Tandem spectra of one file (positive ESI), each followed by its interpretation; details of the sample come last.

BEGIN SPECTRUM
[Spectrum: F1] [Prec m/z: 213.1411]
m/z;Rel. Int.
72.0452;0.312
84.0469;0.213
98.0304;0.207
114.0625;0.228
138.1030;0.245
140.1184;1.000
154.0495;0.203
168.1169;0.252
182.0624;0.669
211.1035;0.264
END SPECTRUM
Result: No confident formula. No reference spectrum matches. Retention time: 3.0 min.

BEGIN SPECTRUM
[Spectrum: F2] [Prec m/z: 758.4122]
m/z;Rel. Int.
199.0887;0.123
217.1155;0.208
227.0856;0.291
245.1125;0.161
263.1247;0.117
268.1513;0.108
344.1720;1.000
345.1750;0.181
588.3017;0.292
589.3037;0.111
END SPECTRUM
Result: Candidate ion formulas, none certain: C38H62N3NaO9P+ (score 0.29, explains 93%). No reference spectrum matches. Retention time: 3.1 min.

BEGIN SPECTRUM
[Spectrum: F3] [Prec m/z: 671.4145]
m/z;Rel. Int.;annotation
169.1113;0.115;
197.1089;0.109;
199.0888;0.120;
245.1041;0.173;C12H13N4O2+
263.1239;0.136;C10H19N2O6+
298.1639;0.166;
360.1827;0.259;C21H22N5O+
376.2147;0.194;C24H28N2O2+•
473.2717;1.000;C20H37N6O7+
474.2745;0.311;
END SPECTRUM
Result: Tentative composition C35H55N6O7+. The call may need more than this one scan. Estimated probability 0.69. Retention time: 3.4 min.

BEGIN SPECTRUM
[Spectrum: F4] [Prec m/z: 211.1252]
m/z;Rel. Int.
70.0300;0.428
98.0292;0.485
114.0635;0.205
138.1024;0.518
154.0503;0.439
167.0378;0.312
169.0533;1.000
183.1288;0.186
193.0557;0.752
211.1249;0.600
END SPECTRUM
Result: Losses from the precursor: CO to 183.1288. No confident formula. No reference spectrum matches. Retention time: 4.0 min.

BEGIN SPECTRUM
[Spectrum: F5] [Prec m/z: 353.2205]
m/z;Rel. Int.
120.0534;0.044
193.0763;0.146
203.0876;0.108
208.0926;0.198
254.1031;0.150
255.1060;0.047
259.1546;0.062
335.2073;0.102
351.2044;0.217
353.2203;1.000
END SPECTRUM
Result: No confident formula. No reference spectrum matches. Retention time: 4.1 min.

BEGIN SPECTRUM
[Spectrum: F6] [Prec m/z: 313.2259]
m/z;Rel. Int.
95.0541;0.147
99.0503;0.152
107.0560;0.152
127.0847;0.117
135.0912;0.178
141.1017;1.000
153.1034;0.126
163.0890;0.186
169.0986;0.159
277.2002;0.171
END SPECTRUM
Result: Small ions: 135.0912 C8H11N2+. No confident formula. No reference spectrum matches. Retention time: 4.1 min.

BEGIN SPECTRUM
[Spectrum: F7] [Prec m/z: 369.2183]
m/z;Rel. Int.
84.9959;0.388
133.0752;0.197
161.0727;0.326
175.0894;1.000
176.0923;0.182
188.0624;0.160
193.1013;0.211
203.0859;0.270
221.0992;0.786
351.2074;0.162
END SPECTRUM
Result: Losses from the precursor: H2O to 351.2074. No confident formula. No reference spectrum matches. Retention time: 4.3 min.

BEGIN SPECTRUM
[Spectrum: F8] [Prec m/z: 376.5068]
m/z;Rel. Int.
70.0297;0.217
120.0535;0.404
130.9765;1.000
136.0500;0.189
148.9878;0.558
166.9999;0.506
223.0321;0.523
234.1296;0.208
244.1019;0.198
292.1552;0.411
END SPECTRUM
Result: Reads as inorganic or metal-containing ion. This scan alone may not settle the call. Estimated probability 0.78. Retention time: 4.3 min.

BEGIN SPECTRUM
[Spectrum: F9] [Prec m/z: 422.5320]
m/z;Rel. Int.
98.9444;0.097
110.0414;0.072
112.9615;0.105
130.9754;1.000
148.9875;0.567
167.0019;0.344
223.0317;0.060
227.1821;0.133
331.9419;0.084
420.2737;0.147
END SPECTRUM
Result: Reads as inorganic or metal-containing ion. Estimated probability 0.80. Retention time: 4.4 min.

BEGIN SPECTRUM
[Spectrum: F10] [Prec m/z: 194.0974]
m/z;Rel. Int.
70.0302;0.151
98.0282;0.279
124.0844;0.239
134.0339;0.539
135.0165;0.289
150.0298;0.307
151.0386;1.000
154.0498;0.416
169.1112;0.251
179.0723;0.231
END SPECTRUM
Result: No confident formula. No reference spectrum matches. Retention time: 4.4 min.

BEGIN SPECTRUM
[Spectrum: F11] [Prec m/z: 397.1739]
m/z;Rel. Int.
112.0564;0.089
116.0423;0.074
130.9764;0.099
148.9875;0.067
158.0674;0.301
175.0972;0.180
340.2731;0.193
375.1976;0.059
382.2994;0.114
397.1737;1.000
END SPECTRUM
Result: Tentative composition C20H26N2NaO5+. This scan alone may not settle the call. Retention time: 4.6 min.

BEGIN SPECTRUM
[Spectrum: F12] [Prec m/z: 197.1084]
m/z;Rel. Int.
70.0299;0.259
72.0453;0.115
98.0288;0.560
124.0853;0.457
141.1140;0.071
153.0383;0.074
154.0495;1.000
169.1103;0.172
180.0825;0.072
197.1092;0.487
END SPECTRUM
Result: No confident formula. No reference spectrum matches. Retention time: 4.9 min.

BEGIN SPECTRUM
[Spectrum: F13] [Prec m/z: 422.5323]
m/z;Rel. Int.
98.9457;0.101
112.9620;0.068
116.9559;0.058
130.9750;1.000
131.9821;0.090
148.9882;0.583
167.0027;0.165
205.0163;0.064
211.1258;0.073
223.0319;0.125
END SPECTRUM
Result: Reads as inorganic or metal-containing ion. Estimated probability 0.80. Retention time: 5.0 min.

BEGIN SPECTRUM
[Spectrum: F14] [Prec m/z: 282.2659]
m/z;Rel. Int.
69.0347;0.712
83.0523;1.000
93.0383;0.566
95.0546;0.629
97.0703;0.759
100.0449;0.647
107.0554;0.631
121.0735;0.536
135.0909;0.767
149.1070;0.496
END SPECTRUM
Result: No confident formula. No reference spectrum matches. Retention time: 5.9 min.

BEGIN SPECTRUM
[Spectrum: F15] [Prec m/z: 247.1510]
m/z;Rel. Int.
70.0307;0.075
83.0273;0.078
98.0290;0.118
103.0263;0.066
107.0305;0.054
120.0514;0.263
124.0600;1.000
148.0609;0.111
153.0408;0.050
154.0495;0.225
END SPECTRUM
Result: No confident formula. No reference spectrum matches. Retention time: 6.1 min.

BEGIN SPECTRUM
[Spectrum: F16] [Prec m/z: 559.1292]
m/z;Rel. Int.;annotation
194.9809;0.023;
223.0413;0.025;C6H12ClN4OS+
227.0241;0.019;
286.9958;0.024;
299.0491;0.036;
301.0480;0.024;
311.2987;0.021;
559.1292;1.000;C26H25ClN6NaO3S+ precursor
END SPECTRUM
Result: Tentative composition C26H25ClN6NaO3S+. This scan alone may not settle the call. Estimated probability 0.69. Retention time: 6.2 min.
Ranked candidates for C26H25ClN6O3S [M+Na]+: N#CCCN(C1CCCC1)S(=O)(=O)c1ccc(Nc2ncc3c(n2)-c2ccc(Cl)cc2NC(=O)C3)cc1 8%; [C-]#[N+]CCN(C1CCCC1)S(=O)(=O)c1ccc(Nc2ncc3c(n2)-c2ccc(Cl)cc2NC(=O)C3)cc1 3%; other 89%

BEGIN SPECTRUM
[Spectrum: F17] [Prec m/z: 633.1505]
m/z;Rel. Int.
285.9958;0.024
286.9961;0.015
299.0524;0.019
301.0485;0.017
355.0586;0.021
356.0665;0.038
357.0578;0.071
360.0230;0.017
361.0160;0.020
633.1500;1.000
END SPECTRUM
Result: Candidate ion formulas, none certain: C31H31NaO11P+ (score 0.10, explains 89%). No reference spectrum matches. Retention time: 6.5 min.

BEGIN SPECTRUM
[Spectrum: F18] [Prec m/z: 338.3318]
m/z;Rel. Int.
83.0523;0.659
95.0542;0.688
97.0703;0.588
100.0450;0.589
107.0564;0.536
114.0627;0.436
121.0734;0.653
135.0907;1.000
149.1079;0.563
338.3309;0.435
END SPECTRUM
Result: No confident formula. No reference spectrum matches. Retention time: 6.8 min.

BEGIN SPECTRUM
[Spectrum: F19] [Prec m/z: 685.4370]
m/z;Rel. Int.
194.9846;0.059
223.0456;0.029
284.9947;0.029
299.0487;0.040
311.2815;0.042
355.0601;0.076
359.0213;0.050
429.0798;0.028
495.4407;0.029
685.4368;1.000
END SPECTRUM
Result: Ion formula C42H63NaO4P+; adduct and structure open. Another ion of the same compound would help confirm this. Retention time: 6.9 min.

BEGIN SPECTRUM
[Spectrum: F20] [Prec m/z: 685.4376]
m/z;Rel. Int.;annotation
194.9819;0.005;CH9O7P2+
311.2847;0.005;
685.4375;1.000;C37H67O7P2+ precursor
END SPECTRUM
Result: Tentative composition C37H67O7P2+. This scan alone may not settle the call. Estimated probability 0.88. Retention time: 7.1 min.

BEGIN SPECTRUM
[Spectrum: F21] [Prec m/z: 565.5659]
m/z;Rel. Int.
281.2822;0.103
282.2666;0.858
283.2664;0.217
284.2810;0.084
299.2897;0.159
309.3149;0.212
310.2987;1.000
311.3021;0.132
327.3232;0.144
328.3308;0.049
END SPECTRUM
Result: Candidate ion formulas, none certain: C36H73N2O2+ (score 0.09, explains 43%). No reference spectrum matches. Retention time: 7.2 min.

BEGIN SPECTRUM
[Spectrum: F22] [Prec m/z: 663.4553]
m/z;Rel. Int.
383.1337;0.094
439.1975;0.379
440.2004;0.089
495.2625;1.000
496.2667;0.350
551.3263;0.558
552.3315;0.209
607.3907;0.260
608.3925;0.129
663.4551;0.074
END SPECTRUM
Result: Ion formula C42H64O4P+; adduct and structure open. This scan alone may not settle the call. Retention time: 7.3 min.

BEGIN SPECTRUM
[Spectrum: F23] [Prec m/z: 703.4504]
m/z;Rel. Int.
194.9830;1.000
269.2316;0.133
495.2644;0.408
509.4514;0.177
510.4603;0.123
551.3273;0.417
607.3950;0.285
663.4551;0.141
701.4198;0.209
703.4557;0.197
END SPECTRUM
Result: Tentative composition C35H69NaO10P+. Another ion of the same compound would help confirm this. Retention time: 7.4 min.

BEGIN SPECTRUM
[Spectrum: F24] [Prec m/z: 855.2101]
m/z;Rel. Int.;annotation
223.0465;0.049;
300.0490;0.050;
301.0481;0.052;C17H10NaO4+
355.0595;0.229;
356.0605;0.228;
357.0597;0.112;C18H13O8+
361.0196;0.049;C16H9O10+
371.0927;0.059;C23H15O5+
429.0829;0.051;C21H17O10+
855.2101;1.000;C42H40NaO18+ precursor
END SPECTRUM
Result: Tentative composition C42H40NaO18+. This scan alone may not settle the call. Estimated probability 0.71. Retention time: 7.6 min.

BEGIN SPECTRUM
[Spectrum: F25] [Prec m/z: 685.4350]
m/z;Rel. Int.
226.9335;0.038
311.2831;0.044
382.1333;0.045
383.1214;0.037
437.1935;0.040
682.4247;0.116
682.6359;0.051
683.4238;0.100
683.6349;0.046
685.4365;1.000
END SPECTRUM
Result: Tentative composition C42H63NaO4P+. Another ion of the same compound would help confirm this. Retention time: 7.8 min.

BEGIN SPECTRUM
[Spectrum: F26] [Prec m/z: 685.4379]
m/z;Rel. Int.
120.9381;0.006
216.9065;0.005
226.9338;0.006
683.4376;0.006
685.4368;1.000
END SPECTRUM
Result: Ion formula C42H63NaO4P+; adduct and structure open. Another ion of the same compound would help confirm this. Retention time: 8.3 min.

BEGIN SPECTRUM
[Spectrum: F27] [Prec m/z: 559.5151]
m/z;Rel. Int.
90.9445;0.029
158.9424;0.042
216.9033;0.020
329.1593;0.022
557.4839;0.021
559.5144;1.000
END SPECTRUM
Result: Reads as inorganic or metal-containing ion. Estimated probability 0.65. Retention time: 8.6 min.

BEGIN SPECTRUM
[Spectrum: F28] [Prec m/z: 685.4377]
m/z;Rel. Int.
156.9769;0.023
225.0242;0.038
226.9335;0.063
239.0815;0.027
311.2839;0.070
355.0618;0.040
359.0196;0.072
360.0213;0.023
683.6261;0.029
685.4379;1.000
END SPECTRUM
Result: Tentative composition C42H63NaO4P+. Another ion of the same compound would help confirm this. Retention time: 8.9 min.

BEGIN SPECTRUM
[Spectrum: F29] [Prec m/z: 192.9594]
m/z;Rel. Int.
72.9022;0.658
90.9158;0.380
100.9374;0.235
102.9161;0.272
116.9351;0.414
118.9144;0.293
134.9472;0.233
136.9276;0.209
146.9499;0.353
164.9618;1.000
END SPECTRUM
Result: Reads as inorganic or metal-containing ion. Estimated probability 0.80. Retention time: 9.5 min.

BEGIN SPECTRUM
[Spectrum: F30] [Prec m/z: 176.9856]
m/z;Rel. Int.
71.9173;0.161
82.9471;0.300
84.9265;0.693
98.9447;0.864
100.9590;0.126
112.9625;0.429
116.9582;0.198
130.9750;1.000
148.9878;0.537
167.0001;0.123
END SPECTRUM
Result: Reads as inorganic or metal-containing ion. Estimated probability 0.80. Retention time: 9.5 min.

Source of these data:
Sample origin: Staphylococcus sp.
Instrument: impact HD
Sample metadata: medium: TSB; extract: SPE HLB, 100% MeOH elution; material: culture extract of skin isolate; setting: human skin isolate
Title: Human Skin Microbiome Isolates
